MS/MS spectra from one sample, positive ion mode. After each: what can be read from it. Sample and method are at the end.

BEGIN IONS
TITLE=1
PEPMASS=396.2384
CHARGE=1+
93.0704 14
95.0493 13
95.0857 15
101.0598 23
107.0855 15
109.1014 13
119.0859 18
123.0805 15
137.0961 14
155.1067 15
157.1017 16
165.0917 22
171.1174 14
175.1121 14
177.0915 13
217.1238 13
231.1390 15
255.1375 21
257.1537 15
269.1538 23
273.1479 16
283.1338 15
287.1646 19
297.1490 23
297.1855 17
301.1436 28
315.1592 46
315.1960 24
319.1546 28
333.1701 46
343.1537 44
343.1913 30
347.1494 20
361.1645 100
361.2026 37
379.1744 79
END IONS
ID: Likely formula C21H30O6 ([M+NH4]+, ion C21H34NO6+). RT = 419 s.
Peak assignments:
  343.1913 = C21H27O4+ (2 H2O + NH3 lost)
  333.1701 = C19H25O5+ (C2H9NO lost)
  319.1546 = C18H23O5+ (C3H11NO lost)
  315.1960 = C20H27O3+ (CH7NO3 lost)
  315.1592 = C19H23O4+ (C2H11NO2 lost)
  301.1436 = C18H21O4+ (C3H13NO2 lost)
  297.1855 = C20H25O2+ (CH9NO4 lost)
  297.1490 = C19H21O3+ (C2H13NO3 lost)
  287.1646 = C18H23O3+ (C3H11NO3 lost)
  283.1338 = C18H19O3+ (C3H15NO3 lost)
  269.1538 = C18H21O2+ (C3H13NO4 lost)
  231.1390 = C15H19O2+ (C6H15NO4 lost)
  177.0915 = C11H13O2+
  175.1121 = C12H15O+
  171.1174 = C13H15+
  165.0917 = C10H13O2+
  157.1017 = C12H13+
  155.1067 = C9H15O2+
  137.0961 = C9H13O+
  123.0805 = C8H11O+
  119.0859 = C9H11+
  109.1014 = C8H13+
  107.0855 = C8H11+
  101.0598 = C5H9O2+
  95.0857 = C7H11+
  95.0493 = C6H7O+
  93.0704 = C7H9+

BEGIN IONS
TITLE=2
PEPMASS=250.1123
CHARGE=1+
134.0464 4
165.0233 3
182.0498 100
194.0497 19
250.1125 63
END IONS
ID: Tentatively N-(3-methylbut-2-enyl)-2-methylsulfanyl-7H-purin-6-amine, CSc1nc(NCC=C(C)C)c2[nH]cnc2n1 (C11H15N5S, [M+H]+). RT = 419 s.
Possible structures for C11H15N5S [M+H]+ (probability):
  N-(3-methylbut-2-enyl)-2-methylsulfanyl-7H-purin-6-amine, CSc1nc(NCC=C(C)C)c2[nH]cnc2n1 0.61
  not listed 0.39
Peak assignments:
  250.1125 = C11H16N5S+ (precursor)
  194.0497 = C7H8N5S+ (C4H8 lost)
  182.0498 = C6H8N5S+ (C5H8 lost)

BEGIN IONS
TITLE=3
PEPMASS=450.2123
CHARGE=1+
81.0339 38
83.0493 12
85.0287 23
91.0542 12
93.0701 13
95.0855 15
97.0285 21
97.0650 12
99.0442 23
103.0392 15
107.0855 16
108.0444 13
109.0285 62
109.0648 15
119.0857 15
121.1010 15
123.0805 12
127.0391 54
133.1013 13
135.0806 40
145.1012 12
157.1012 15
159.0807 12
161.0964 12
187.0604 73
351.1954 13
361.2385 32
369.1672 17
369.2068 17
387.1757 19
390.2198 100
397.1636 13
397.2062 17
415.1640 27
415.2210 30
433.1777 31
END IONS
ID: Likely formula C23H28O8 ([M+NH4]+, ion C23H32NO8+). RT = 422 s.
Peak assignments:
  187.0604 = C8H11O5+
  161.0964 = C11H13O+
  159.0807 = C11H11O+
  157.1012 = C12H13+
  145.1012 = C11H13+
  135.0806 = C9H11O+
  127.0391 = C6H7O3+
  123.0805 = C8H11O+
  119.0857 = C9H11+
  109.0648 = C7H9O+
  109.0285 = C6H5O2+
  107.0855 = C8H11+
  103.0392 = C4H7O3+
  99.0442 = C5H7O2+
  97.0650 = C6H9O+
  97.0285 = C5H5O2+
  95.0855 = C7H11+
  93.0701 = C7H9+
  91.0542 = C7H7+
  85.0287 = C4H5O2+
  83.0493 = C5H7O+
  81.0339 = C5H5O+

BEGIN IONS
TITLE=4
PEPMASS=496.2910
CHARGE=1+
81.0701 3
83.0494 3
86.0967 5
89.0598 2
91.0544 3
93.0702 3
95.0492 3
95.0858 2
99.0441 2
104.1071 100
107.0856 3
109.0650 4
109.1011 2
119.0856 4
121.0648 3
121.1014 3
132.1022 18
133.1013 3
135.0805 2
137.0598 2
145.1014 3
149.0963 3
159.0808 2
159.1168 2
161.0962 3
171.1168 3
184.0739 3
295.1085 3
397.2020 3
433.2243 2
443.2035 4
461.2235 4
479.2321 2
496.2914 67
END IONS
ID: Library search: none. Tentative formulas, best first: C26H42NO8+ 0.75. Fragments with one fitting formula: 132.1022 C6H14NO2+, 104.1071 C5H14NO+. RT = 423 s

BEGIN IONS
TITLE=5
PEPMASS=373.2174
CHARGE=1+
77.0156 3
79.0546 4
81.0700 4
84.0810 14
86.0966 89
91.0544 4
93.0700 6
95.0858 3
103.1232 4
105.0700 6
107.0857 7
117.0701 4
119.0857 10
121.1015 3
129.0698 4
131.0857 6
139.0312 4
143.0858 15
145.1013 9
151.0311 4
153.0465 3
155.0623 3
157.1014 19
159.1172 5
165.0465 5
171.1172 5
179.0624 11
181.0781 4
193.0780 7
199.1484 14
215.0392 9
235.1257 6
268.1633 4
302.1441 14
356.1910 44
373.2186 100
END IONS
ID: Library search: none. No confident formula. Neutral losses: NH3 to 356.1910. Fragments with one fitting formula: 171.1172 C13H15+, 159.1172 C12H15+, 157.1014 C12H13+, 145.1013 C11H13+, 143.0858 C11H11+, 131.0857 C10H11+, 119.0857 C9H11+, 107.0857 C8H11+, 105.0700 C8H9+, 93.0700 C7H9+, 86.0966 C5H12N+, 84.0810 C5H10N+. RT = 424 s

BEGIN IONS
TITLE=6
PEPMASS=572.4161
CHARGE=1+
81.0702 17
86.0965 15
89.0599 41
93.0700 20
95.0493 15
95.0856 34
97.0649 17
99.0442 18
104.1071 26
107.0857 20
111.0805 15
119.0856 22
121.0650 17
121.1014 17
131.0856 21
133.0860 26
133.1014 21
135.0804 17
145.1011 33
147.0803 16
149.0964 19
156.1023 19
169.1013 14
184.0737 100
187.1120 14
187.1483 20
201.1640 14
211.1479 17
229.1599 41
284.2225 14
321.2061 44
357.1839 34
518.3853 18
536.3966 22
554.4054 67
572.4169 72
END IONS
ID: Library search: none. No confident formula. Neutral losses: H2O to 554.4054, 3 H2O to 518.3853. Fragments with one fitting formula: 169.1013 C13H13+, 156.1023 C8H14NO2+, 149.0964 C10H13O+, 147.0803 C10H11O+, 145.1011 C11H13+, 135.0804 C9H11O+, 131.0856 C10H11+, 121.0650 C8H9O+, 119.0856 C9H11+, 111.0805 C7H11O+, 107.0857 C8H11+, 104.1071 C5H14NO+, 99.0442 C5H7O2+, 97.0649 C6H9O+, 95.0856 C7H11+, 95.0493 C6H7O+, 93.0700 C7H9+, 89.0599 C4H9O2+, 86.0965 C5H12N+, 81.0702 C6H9+. RT = 426 s

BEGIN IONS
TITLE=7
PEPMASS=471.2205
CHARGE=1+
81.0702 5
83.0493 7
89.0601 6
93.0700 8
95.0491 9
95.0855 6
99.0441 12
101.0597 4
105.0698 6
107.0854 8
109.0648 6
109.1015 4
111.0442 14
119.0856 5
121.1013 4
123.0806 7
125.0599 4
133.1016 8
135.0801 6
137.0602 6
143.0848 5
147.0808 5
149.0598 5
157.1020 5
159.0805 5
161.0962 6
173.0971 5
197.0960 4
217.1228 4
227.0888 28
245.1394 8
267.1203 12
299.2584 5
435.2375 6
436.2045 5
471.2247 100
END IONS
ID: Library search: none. Tentative formulas, best first: C27H35O5S+ 0.28; C21H36NaO10+ 0.17. Fragments with one fitting formula: 137.0602 C8H9O2+, 135.0801 C9H11O+, 125.0599 C7H9O2+, 123.0806 C8H11O+, 119.0856 C9H11+, 111.0442 C6H7O2+, 109.1015 C8H13+, 109.0648 C7H9O+, 107.0854 C8H11+, 105.0698 C8H9+, 101.0597 C5H9O2+, 99.0441 C5H7O2+, 95.0855 C7H11+, 95.0491 C6H7O+, 93.0700 C7H9+, 89.0601 C4H9O2+, 83.0493 C5H7O+, 81.0702 C6H9+. RT = 427 s

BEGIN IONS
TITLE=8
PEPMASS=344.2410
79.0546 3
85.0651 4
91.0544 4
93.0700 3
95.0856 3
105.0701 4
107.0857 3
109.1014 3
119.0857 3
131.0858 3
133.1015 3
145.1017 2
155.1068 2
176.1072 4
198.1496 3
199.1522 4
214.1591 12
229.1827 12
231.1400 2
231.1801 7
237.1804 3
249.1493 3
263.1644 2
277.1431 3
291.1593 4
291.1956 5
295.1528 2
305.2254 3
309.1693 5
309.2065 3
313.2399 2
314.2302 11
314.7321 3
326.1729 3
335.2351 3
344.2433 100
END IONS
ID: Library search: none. No confident formula. Neutral losses: CH2O to 314.2302. Fragments with one fitting formula: 145.1017 C11H13+, 131.0858 C10H11+, 119.0857 C9H11+, 109.1014 C8H13+, 107.0857 C8H11+, 105.0701 C8H9+, 95.0856 C7H11+, 93.0700 C7H9+, 91.0544 C7H7+, 85.0651 C5H9O+, 79.0546 C6H7+. RT = 428 s

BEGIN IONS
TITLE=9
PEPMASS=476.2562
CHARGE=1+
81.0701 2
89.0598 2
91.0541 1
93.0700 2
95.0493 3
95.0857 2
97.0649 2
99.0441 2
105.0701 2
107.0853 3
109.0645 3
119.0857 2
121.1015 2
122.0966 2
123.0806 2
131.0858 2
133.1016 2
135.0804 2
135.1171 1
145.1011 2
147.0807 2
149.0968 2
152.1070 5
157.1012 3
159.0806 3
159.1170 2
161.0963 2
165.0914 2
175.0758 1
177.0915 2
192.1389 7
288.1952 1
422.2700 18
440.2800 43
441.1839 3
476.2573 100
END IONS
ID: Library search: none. No confident formula. Neutral losses: HCl to 440.2800. Fragments with one fitting formula: 157.1012 C12H13+, 152.1070 C9H14NO+, 145.1011 C11H13+, 131.0858 C10H11+, 119.0857 C9H11+, 109.0645 C7H9O+, 107.0853 C8H11+, 105.0701 C8H9+, 95.0857 C7H11+, 95.0493 C6H7O+, 81.0701 C6H9+. RT = 429 s

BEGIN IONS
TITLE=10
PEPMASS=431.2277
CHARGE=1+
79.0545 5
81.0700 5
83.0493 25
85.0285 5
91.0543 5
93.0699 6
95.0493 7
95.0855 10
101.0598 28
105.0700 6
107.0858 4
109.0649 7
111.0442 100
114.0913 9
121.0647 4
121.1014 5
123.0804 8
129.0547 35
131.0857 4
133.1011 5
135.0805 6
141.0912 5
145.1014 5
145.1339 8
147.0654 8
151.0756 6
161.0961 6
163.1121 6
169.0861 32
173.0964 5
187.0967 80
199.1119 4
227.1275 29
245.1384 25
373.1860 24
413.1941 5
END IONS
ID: Likely formula C21H34O9 ([M+H]+, ion C21H35O9+). RT = 430 s.
Peak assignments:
  373.1860 = C18H29O8+ (C3H6O lost)
  245.1384 = C12H21O5+ (C9H14O4 lost)
  227.1275 = C12H19O4+
  199.1119 = C14H15O+
  187.0967 = C9H15O4+
  173.0964 = C12H13O+
  169.0861 = C9H13O3+
  163.1121 = C11H15O+
  161.0961 = C11H13O+
  151.0756 = C9H11O2+
  147.0654 = C6H11O4+
  145.1014 = C11H13+
  141.0912 = C8H13O2+
  135.0805 = C9H11O+
  131.0857 = C10H11+
  129.0547 = C6H9O3+
  123.0804 = C8H11O+
  111.0442 = C6H7O2+
  109.0649 = C7H9O+
  107.0858 = C8H11+
  105.0700 = C8H9+
  101.0598 = C5H9O2+
  95.0855 = C7H11+
  95.0493 = C6H7O+
  93.0699 = C7H9+
  91.0543 = C7H7+
  85.0285 = C4H5O2+
  83.0493 = C5H7O+
  81.0700 = C6H9+
  79.0545 = C6H7+

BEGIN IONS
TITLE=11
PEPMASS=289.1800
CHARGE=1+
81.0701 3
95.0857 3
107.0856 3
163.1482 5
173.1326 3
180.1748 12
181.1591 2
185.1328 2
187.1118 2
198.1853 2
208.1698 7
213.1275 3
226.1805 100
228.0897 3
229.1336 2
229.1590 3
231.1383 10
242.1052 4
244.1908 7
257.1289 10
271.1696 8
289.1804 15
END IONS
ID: Tentative composition C18H25O3+. Some main peaks are unassigned, so the spectrum may be mixed. RT = 431 s

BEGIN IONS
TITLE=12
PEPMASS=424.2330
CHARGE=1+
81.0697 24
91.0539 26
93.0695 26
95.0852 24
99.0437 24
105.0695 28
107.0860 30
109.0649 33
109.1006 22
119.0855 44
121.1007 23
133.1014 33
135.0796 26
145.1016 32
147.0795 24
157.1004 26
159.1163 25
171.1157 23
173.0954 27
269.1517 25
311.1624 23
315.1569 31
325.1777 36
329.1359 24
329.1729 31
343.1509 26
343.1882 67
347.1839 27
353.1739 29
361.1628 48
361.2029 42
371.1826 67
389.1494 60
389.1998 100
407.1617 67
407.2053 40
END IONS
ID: Ion formula C22H34NO7+; adduct and structure open. This scan alone may not settle the call. RT = 432 s

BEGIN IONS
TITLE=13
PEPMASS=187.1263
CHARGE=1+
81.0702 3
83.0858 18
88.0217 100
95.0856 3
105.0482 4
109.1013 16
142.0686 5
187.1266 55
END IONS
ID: Tentatively 3-cyclohexyl-1,1-dimethylthiourea, CN(C)C(=S)NC1CCCCC1 (C9H18N2S, [M+H]+). RT = 433 s.
Possible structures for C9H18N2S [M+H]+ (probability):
  3-cyclohexyl-1,1-dimethylthiourea, CN(C)C(=S)NC1CCCCC1 0.59
  not listed 0.41
Peak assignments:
  187.1266 = C9H19N2S+ (precursor)
  142.0686 = C7H12NS+ (C2H7N lost)
  109.1013 = C8H13+ (CH6N2S lost)
  88.0217 = C3H6NS+ (C6H13N lost)
  83.0858 = C6H11+ (C3H8N2S lost)

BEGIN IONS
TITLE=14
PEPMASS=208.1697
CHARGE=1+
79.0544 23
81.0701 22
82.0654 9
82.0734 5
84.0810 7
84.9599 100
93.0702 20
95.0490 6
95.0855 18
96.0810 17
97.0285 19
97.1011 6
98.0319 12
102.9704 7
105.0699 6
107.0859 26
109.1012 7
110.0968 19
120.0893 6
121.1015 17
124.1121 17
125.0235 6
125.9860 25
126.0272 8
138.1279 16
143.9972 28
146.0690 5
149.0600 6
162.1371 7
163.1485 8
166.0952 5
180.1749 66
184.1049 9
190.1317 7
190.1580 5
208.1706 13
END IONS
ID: Tentative composition C13H22NO+. RT = 434 s.
Possible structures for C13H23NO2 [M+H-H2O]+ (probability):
  12-cyanododecanoic acid, N#CCCCCCCCCCCCC(=O)O 0.10
  not listed 0.90
Peak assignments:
  208.1706 = C13H22NO+ (precursor)
  180.1749 = C12H22N+ (CO lost)
  163.1485 = C12H19+ (CH3NO lost)
  138.1279 = C9H16N+ (C4H6O lost)
  124.1121 = C8H14N+ (C5H8O lost)
  110.0968 = C7H12N+ (C6H10O lost)
  109.1012 = C8H13+ (C5H9NO lost)
  107.0859 = C8H11+ (C5H11NO lost)
  105.0699 = C8H9+ (C5H13NO lost)
  97.1011 = C7H13+ (C6H9NO lost)
  96.0810 = C6H10N+ (C7H12O lost)
  95.0855 = C7H11+ (C6H11NO lost)
  95.0490 = C6H7O+ (C7H15N lost)
  93.0702 = C7H9+ (C6H13NO lost)
  84.0810 = C5H10N+ (C8H12O lost)
  82.0654 = C5H8N+ (C8H14O lost)
  81.0701 = C6H9+ (C7H13NO lost)
  79.0544 = C6H7+ (C7H15NO lost)

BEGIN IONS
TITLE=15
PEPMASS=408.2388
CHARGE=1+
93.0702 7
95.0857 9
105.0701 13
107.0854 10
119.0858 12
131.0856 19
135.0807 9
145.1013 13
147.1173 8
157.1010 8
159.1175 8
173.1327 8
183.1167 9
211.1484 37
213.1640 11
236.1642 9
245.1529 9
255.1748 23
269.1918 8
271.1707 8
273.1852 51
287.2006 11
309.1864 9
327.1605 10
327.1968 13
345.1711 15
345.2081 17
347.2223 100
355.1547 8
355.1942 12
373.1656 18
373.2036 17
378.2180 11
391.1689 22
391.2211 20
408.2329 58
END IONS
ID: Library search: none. Tentative formulas, best first: C22H34NO6+ 0.46. Fragments with one fitting formula: 173.1327 C13H17+, 159.1175 C12H15+, 157.1010 C12H13+, 147.1173 C11H15+, 145.1013 C11H13+, 135.0807 C9H11O+, 131.0856 C10H11+, 119.0858 C9H11+, 107.0854 C8H11+, 105.0701 C8H9+, 95.0857 C7H11+, 93.0702 C7H9+. RT = 435 s

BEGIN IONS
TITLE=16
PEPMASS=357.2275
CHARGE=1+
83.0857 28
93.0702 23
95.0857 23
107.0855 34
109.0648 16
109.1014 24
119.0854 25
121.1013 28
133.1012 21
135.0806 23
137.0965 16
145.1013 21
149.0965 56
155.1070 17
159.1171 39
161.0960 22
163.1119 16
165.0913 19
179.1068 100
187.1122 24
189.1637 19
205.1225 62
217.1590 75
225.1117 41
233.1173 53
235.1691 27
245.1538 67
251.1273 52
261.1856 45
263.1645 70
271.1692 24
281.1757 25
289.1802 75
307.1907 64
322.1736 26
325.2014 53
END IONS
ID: Likely formula C19H32O6 ([M+H]+, ion C19H33O6+). RT = 436 s.
Peak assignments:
  325.2014 = C18H29O5+ (CH4O lost)
  307.1907 = C18H27O4+ (CH6O2 lost)
  289.1802 = C18H25O3+ (CH8O3 lost)
  281.1757 = C16H25O4+ (C3H8O2 lost)
  271.1692 = C18H23O2+ (CH10O4 lost)
  263.1645 = C16H23O3+ (C3H10O3 lost)
  261.1856 = C17H25O2+ (C2H8O4 lost)
  245.1538 = C16H21O2+ (C3H12O4 lost)
  235.1691 = C15H23O2+ (C4H10O4 lost)
  225.1117 = C12H17O4+ (C7H16O2 lost)
  189.1637 = C14H21+ (C5H12O6 lost)
  187.1122 = C13H15O+ (C6H18O5 lost)
  179.1068 = C11H15O2+ (C8H18O4 lost)
  165.0913 = C10H13O2+ (C9H20O4 lost)
  163.1119 = C11H15O+ (C8H18O5 lost)
  161.0960 = C11H13O+ (C8H20O5 lost)
  159.1171 = C12H15+ (C7H18O6 lost)
  155.1070 = C9H15O2+
  149.0965 = C10H13O+
  145.1013 = C11H13+
  137.0965 = C9H13O+
  135.0806 = C9H11O+
  119.0854 = C9H11+
  109.1014 = C8H13+
  109.0648 = C7H9O+
  107.0855 = C8H11+
  95.0857 = C7H11+
  93.0702 = C7H9+
  83.0857 = C6H11+

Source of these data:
Source given for the study: Ocean Environmental Samples
MS platform: Q Exactive
Method: Q Exactive
Dataset: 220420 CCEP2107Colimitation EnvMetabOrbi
